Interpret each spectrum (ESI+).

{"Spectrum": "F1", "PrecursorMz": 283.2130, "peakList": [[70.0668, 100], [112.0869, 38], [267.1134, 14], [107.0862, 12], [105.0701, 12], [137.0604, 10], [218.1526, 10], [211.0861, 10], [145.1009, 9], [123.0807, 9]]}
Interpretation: By mass alone: 112.0869 C5H10N3+, 105.0701 C8H9+. Eluted at 3.4 min.

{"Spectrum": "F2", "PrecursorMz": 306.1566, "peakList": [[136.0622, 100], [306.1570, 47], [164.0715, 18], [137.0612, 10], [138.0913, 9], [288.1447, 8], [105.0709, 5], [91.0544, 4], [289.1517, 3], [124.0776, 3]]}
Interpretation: Candidate ion formulas, none certain: C14H20N5O3+ 0.19. By mass alone: 138.0913 C8H12NO+, 136.0622 C5H6N5+. Eluted at 3.4 min.

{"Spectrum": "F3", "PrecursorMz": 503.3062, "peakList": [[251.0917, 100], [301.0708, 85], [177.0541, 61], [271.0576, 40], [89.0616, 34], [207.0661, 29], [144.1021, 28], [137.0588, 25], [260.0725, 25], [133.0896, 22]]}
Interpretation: The ion is C22H47O12+. This scan alone may not settle the call. Eluted at 3.3 min.

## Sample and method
Study organism: Rhinoceros
MS platform: maXis
Preparation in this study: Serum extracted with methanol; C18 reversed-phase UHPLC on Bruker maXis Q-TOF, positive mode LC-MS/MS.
Data set: SD Zoo - Rhino serum - 2020
Accession: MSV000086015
